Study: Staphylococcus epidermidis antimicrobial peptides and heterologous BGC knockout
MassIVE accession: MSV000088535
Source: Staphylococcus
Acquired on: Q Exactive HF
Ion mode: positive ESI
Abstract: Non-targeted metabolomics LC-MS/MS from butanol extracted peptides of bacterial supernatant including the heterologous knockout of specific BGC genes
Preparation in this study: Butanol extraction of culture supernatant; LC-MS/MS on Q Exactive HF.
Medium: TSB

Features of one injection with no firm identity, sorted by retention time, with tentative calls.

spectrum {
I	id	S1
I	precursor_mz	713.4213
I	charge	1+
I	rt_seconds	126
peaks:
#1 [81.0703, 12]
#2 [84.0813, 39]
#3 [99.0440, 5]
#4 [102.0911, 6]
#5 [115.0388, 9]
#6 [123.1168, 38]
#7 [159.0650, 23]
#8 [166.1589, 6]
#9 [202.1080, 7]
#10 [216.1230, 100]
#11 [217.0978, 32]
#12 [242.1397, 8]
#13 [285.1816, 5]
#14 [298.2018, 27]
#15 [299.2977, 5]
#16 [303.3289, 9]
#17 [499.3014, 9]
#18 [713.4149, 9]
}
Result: Peaks explained: 216.1230 C10H18NO4+, 84.0813 C5H10N+. Ion formula probably C36H61N2O12+.

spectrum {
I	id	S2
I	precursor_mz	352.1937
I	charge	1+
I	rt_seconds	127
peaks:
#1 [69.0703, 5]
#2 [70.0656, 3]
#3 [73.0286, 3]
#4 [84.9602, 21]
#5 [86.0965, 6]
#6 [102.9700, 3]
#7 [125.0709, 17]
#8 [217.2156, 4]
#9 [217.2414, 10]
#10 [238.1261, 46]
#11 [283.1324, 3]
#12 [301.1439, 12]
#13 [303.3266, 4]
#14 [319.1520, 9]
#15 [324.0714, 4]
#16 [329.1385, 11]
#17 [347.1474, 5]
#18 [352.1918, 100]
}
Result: Low-mass fragments fit 125.0709 C6H9N2O+, 86.0965 C5H12N+, 73.0286 C3H5O2+, 70.0656 C4H8N+, 69.0703 C5H9+. Formula: undetermined. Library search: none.

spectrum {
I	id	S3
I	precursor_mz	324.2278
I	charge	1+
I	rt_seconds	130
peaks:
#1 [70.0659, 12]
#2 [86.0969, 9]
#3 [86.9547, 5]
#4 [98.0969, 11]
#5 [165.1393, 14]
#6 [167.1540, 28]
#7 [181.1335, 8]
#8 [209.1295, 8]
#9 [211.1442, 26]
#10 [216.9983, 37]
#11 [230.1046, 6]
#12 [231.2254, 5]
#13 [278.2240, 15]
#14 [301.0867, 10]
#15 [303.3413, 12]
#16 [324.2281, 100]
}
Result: Precursor loses CH2O2 to 278.2240. Low-mass fragments fit 165.1393 C10H17N2+, 98.0969 C6H12N+, 86.0969 C5H12N+. Possible markers: 86.0969 (leucine or isoleucine immonium). Formula: undetermined. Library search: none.

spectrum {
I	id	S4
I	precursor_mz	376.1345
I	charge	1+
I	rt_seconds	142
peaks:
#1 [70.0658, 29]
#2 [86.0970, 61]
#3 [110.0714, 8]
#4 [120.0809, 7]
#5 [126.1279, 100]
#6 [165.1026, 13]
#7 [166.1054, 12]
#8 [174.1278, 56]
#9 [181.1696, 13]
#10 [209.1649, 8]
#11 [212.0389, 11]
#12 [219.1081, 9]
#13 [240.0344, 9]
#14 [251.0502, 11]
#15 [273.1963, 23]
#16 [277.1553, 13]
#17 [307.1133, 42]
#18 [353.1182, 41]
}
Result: Low-mass fragments fit 174.1278 C12H16N+, 165.1026 C9H13N2O+, 126.1279 C8H16N+, 120.0809 C8H10N+, 110.0714 C5H8N3+, 86.0970 C5H12N+, 70.0658 C4H8N+. Possible markers: 86.0970 (leucine or isoleucine immonium), 70.0658 (proline immonium). Formula: undetermined. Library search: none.

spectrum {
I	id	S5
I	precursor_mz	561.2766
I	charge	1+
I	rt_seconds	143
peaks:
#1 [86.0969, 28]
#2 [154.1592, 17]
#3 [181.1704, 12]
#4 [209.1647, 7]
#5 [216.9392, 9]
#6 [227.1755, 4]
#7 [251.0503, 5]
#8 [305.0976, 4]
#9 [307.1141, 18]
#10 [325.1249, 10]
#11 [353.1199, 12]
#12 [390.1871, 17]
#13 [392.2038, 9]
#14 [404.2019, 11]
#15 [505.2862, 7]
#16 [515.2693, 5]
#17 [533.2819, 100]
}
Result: Low-mass fragments fit 154.1592 C10H20N+, 86.0969 C5H12N+. Possible markers: 86.0969 (leucine or isoleucine immonium). Formula: undetermined. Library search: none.

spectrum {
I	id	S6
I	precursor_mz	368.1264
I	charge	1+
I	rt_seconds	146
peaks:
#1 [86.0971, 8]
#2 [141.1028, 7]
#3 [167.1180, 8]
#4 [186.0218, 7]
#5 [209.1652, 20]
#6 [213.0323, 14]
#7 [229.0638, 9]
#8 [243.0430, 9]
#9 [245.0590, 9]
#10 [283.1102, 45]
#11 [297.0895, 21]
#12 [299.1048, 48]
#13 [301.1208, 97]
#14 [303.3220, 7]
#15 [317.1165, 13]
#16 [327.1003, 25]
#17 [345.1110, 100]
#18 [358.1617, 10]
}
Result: Reads as iron adduct ion (FeC15H26N3O4+).

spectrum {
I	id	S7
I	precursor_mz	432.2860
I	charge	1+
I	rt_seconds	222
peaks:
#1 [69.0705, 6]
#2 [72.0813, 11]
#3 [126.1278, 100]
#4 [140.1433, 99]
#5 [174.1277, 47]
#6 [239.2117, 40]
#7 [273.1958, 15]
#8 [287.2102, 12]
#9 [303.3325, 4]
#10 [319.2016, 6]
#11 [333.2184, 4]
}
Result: Main product ions: 239.2117 C14H27N2O+, 174.1277 C12H16N+, 140.1433 C9H18N+, 126.1278 C8H16N+. Ion formula probably C24H38N3O4+.

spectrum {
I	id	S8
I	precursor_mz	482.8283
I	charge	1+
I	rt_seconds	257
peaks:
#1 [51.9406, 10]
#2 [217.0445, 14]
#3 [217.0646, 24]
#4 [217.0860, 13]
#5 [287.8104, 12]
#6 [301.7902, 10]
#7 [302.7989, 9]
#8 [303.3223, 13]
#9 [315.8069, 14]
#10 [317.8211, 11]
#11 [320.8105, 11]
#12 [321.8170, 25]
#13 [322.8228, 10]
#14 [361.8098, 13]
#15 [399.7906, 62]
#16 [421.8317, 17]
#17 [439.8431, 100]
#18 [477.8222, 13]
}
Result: Reads as inorganic or metal-containing ion.

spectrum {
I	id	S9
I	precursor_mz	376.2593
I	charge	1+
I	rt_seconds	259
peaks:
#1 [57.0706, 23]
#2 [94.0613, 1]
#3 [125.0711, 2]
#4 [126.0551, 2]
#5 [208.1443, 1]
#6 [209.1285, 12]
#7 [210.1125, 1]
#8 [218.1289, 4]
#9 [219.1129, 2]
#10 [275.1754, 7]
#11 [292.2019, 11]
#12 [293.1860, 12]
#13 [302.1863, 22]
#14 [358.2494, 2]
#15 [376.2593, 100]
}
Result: Precursor loses H2O to 358.2494. Fragments: 302.1863 C17H24N3O2+, 293.1860 C16H25N2O3+, 209.1285 C11H17N2O2+, 57.0706 C4H9+. [M+H]+ of C21H33N3O3, probably CC(C)(C)C(=O)Nc1cc(NC(=O)C(C)(C)C)cc(NC(=O)C(C)(C)C)c1. Class: Benzene and substituted derivatives.
Structure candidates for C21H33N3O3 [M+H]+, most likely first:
  CC(C)(C)C(=O)Nc1cc(NC(=O)C(C)(C)C)cc(NC(=O)C(C)(C)C)c1 (75%)
  other (25%)

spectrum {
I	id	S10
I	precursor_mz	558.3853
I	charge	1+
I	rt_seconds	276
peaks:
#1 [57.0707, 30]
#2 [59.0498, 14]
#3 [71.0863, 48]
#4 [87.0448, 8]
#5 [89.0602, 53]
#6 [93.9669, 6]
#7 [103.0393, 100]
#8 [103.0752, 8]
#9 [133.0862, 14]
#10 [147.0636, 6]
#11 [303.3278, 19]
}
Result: Peaks explained: 133.0862 C6H13O3+, 103.0393 C4H7O3+, 89.0602 C4H9O2+, 71.0863 C5H11+, 59.0498 C3H7O+, 57.0707 C4H9+. Tentatively CCCCCCCCOCCOCCOCCOCCOCCOCCOCCOCCOCC(=O)O (C26H52O11, [M+NH4]+).
Structure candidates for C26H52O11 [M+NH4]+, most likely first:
  CCCCCCCCOCCOCCOCCOCCOCCOCCOCCOCCOCC(=O)O (51%)
  other (49%)

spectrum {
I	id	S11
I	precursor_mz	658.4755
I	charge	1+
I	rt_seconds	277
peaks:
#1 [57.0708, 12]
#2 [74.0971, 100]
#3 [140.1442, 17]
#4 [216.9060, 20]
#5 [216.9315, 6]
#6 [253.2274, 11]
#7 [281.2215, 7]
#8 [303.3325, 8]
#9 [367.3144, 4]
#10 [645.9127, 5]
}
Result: Low-mass fragments fit 140.1442 C9H18N+, 74.0971 C4H12N+. Formula: undetermined. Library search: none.

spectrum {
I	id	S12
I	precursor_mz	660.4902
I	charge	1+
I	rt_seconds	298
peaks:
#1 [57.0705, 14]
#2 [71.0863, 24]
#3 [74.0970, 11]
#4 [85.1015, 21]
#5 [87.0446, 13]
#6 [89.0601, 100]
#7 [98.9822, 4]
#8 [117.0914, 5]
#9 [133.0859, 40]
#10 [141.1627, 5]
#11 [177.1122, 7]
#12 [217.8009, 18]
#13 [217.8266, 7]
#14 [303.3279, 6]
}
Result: Main product ions: 133.0859 C6H13O3+, 89.0601 C4H9O2+, 87.0446 C4H7O2+, 85.1015 C6H13+, 71.0863 C5H11+, 57.0705 C4H9+. Tentatively CCCCCCCCCCOCCOCCOCCOCCOCCOCCOCCOCCOCCOCCOCCO or a related isomer (C32H66O12, [M+NH4]+). Class: Organooxygen compounds.
Structure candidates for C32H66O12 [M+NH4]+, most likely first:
  CCCCCCCCCCOCCOCCOCCOCCOCCOCCOCCOCCOCCOCCOCCO (59%)
  other (41%)

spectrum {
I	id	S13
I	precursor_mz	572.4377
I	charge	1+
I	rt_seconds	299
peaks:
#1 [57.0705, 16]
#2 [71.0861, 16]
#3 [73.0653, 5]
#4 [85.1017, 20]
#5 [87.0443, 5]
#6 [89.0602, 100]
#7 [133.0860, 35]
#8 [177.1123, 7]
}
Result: Assigned ions: 133.0860 C6H13O3+, 89.0602 C4H9O2+, 85.1017 C6H13+. Tentatively CCCCCCCCCCOCCOCCOCCOCCOCCOCCOCCOCCOCCO or a related isomer (C28H58O10, [M+NH4]+). Class: Organooxygen compounds.
Structure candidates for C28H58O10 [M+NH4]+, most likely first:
  CCCCCCCCCCOCCOCCOCCOCCOCCOCCOCCOCCOCCO (53%)
  CC(C)CCCCCCCOCCOCCOCCOCCOCCOCCOCCOCCOCCO (4%)
  other (43%)

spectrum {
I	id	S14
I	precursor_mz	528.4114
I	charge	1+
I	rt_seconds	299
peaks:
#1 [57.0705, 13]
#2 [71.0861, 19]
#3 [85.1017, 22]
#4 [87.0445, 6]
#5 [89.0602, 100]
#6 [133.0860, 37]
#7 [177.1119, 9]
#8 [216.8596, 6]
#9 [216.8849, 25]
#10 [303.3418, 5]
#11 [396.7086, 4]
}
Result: Tentatively CCCCCCCCCCOCCOCCOCCOCCOCCOCCOCCOCCO or a related isomer (C26H54O9, [M+NH4]+). Class: Organooxygen compounds.
Structure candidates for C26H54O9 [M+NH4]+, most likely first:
  CCCCCCCCCCOCCOCCOCCOCCOCCOCCOCCOCCO (68%)
  other (32%)

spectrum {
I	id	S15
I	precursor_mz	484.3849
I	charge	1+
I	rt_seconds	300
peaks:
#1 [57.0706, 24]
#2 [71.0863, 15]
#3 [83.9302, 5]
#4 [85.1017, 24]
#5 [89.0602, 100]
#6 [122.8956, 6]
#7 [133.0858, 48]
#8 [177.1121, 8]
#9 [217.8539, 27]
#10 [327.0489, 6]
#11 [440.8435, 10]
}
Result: Fragments: 133.0858 C6H13O3+, 89.0602 C4H9O2+, 85.1017 C6H13+. Tentatively CCCCCCCCCCOCCOCCOCCOCCOCCOCCOCCO or a related isomer (C24H50O8, [M+NH4]+).
Structure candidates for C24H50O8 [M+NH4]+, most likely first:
  CCCCCCCCCCOCCOCCOCCOCCOCCOCCOCCO (68%)
  other (32%)

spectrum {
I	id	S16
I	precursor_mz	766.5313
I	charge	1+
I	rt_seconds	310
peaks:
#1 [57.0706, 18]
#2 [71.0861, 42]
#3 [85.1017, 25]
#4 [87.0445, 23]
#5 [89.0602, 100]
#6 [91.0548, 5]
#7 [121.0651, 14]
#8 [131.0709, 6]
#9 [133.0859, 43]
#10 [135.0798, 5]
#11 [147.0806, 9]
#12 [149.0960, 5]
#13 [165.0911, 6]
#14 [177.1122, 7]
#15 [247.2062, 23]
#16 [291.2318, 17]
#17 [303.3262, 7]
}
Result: Tentatively CCCCCCCCCc1ccc(OCCOCCOCCOCCOCCOCCOCCOCCOCCOCCOCCOCCO)cc1 or a related isomer (C39H72O13, [M+NH4]+).
Structure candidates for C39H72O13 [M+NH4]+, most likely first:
  CCCCCCCCCc1ccc(OCCOCCOCCOCCOCCOCCOCCOCCOCCOCCOCCOCCO)cc1 (34%)
  CCCCCCC(C)(C)c1ccc(OCCOCCOCCOCCOCCOCCOCCOCCOCCOCCOCCOCCO)cc1 (10%)
  CCC(C)CCC(CC)c1ccc(OCCOCCOCCOCCOCCOCCOCCOCCOCCOCCOCCOCCO)cc1 (6%)
  CCCCC(CCCC)c1ccc(OCCOCCOCCOCCOCCOCCOCCOCCOCCOCCOCCOCCO)cc1 (3%)
  other (47%)

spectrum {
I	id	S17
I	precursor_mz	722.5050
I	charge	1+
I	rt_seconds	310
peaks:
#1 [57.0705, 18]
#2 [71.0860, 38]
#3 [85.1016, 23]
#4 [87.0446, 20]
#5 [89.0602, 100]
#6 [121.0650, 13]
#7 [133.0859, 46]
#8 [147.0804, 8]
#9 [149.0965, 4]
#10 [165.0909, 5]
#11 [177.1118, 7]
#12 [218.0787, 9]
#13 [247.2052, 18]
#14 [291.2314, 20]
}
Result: Assigned ions: 133.0859 C6H13O3+, 89.0602 C4H9O2+, 85.1016 C6H13+, 71.0860 C5H11+. Tentatively CCCCCCCCCc1ccc(OCCOCCOCCOCCOCCOCCOCCOCCOCCOCCOCCO)cc1 or a related isomer (C37H68O12, [M+NH4]+). Class: Phenol ethers.
Structure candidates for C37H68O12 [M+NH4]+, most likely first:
  CCCCCCCCCc1ccc(OCCOCCOCCOCCOCCOCCOCCOCCOCCOCCOCCO)cc1 (37%)
  CCCCCCC(C)(C)c1ccc(OCCOCCOCCOCCOCCOCCOCCOCCOCCOCCOCCO)cc1 (11%)
  CCC(C)CCC(CC)c1ccc(OCCOCCOCCOCCOCCOCCOCCOCCOCCOCCOCCO)cc1 (6%)
  other (46%)

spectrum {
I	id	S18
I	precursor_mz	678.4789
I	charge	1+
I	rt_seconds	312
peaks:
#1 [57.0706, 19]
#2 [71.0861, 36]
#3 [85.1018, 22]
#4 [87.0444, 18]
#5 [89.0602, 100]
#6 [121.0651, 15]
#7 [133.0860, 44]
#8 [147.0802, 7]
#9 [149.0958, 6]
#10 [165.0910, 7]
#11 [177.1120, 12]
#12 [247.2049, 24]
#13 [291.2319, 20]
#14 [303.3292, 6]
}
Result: Assigned ions: 133.0860 C6H13O3+, 89.0602 C4H9O2+, 85.1018 C6H13+, 71.0861 C5H11+. Tentatively CC(C)CCCCCCc1ccc(OCCOCCOCCOCCOCCOCCOCCOCCOCCOCCO)cc1 or a related isomer (C35H64O11, [M+NH4]+). Class: Phenol ethers.
Structure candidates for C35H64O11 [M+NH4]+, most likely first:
  CCCCCCCCCc1ccc(OCCOCCOCCOCCOCCOCCOCCOCCOCCOCCO)cc1 (29%)
  CCCCCCC(C)(C)c1ccc(OCCOCCOCCOCCOCCOCCOCCOCCOCCOCCO)cc1 (14%)
  CC(C)C(C)CC(C)(C)c1ccc(OCCOCCOCCOCCOCCOCCOCCOCCOCCOCCO)cc1 (6%)
  CC(C)CCCCCCc1ccc(OCCOCCOCCOCCOCCOCCOCCOCCOCCOCCO)cc1 (3%)
  other (48%)

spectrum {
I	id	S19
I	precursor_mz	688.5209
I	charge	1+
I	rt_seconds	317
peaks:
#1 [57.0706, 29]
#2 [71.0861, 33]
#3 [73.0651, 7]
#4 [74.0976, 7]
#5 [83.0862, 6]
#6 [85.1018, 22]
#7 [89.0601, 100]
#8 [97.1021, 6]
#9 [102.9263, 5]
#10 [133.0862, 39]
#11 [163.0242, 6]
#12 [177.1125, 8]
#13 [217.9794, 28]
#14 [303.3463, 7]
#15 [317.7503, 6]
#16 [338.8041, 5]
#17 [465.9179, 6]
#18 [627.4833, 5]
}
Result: Peaks explained: 177.1125 C8H17O4+, 133.0862 C6H13O3+, 89.0601 C4H9O2+, 85.1018 C6H13+, 71.0861 C5H11+, 57.0706 C4H9+. Tentatively CCCCCCCCCCCCOCCOCCOCCOCCOCCOCCOCCOCCOCCOCCOCCO or a related isomer (C34H70O12, [M+NH4]+). Class: Organooxygen compounds.
Structure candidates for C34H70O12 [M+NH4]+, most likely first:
  CCCCCCCCCCCCOCCOCCOCCOCCOCCOCCOCCOCCOCCOCCOCCO (54%)
  other (46%)

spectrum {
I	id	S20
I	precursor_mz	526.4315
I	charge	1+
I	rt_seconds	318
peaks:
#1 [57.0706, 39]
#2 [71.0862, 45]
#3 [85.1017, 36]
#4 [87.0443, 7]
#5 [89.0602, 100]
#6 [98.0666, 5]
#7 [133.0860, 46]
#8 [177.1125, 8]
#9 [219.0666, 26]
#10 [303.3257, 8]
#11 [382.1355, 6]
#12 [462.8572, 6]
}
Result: Fragment formulas: 71.0862 C5H11+, 57.0706 C4H9+. Tentatively CCCCCCCCCCCCCOCCOCCOCCOCCOCCOCCOCCO or a related isomer (C27H56O8, [M+NH4]+).
Structure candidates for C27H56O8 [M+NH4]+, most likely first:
  CCCCCCCCCCCCCOCCOCCOCCOCCOCCOCCOCCO (68%)
  CC(C)CCCCCCCCCCOCCOCCOCCOCCOCCOCCOCCO (4%)
  other (28%)

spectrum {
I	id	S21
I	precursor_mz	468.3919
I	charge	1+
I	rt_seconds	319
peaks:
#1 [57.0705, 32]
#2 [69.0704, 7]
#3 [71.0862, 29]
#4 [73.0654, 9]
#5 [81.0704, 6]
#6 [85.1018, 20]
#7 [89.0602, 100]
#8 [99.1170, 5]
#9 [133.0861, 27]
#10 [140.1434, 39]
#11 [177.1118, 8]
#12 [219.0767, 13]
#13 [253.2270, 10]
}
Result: Low-mass fragments fit 140.1434 C9H18N+, 133.0861 C6H13O3+, 89.0602 C4H9O2+, 85.1018 C6H13+, 81.0704 C6H9+, 73.0654 C4H9O+, 71.0862 C5H11+, 69.0704 C5H9+. Possible markers: 133.0861 (polyethylene glycol unit), 89.0602 (polyethylene glycol unit). Formula: undetermined. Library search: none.

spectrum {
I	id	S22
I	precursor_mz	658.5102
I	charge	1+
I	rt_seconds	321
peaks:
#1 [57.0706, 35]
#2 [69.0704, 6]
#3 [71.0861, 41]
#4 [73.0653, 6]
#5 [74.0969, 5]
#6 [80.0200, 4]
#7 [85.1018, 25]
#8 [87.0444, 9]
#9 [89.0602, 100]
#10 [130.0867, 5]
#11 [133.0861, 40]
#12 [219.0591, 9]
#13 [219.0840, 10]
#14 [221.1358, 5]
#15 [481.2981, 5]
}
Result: Tentatively C13-Alcohol-10-ethoxylate, CCCCCCCCCCCCCOCCOCCOCCOCCOCCOCCOCCOCCOCCOCCO or a related isomer (C33H68O11, [M+NH4]+).
Structure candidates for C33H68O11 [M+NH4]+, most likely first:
  C13-Alcohol-10-ethoxylate, CCCCCCCCCCCCCOCCOCCOCCOCCOCCOCCOCCOCCOCCOCCO (38%)
  CC(C)CCCCCCCCCCOCCOCCOCCOCCOCCOCCOCCOCCOCCOCCO (4%)
  other (58%)

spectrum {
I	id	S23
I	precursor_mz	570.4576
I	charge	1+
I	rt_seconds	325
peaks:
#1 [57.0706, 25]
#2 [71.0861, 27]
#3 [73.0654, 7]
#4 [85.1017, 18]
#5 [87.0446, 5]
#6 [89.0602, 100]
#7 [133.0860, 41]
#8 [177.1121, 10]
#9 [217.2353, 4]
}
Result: Assigned ions: 177.1121 C8H17O4+, 133.0860 C6H13O3+, 89.0602 C4H9O2+, 85.1017 C6H13+, 71.0861 C5H11+, 57.0706 C4H9+. Tentatively CCCCCCCCCCCCCOCCOCCOCCOCCOCCOCCOCCOCCO or a related isomer (C29H60O9, [M+NH4]+). Class: Organooxygen compounds.
Structure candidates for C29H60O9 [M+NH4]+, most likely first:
  CCCCCCCCCCCCCOCCOCCOCCOCCOCCOCCOCCOCCO (41%)
  CC(C)CCCCCCCCCCOCCOCCOCCOCCOCCOCCOCCOCCO (10%)
  other (49%)

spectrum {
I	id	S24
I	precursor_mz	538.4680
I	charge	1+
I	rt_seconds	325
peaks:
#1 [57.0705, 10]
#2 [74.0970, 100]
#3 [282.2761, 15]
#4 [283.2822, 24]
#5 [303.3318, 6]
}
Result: Low-mass fragments fit 74.0970 C4H12N+, 57.0705 C4H9+. Formula: undetermined. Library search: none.

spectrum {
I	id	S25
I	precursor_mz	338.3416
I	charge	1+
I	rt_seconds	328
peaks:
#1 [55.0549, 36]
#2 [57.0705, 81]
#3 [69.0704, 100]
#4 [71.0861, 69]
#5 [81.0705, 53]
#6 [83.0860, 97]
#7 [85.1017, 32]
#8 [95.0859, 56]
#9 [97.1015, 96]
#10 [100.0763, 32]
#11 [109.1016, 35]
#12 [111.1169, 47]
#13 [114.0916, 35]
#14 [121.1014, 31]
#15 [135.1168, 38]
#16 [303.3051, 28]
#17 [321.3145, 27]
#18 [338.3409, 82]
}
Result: Precursor loses H2O + NH3 to 303.3051. Fragment formulas: 97.1015 C7H13+, 83.0860 C6H11+, 69.0704 C5H9+, 57.0705 C4H9+. Ion C22H44NO+, likely [M+H]+ of C22H43NO; structure open. Class: Fatty Acyls.
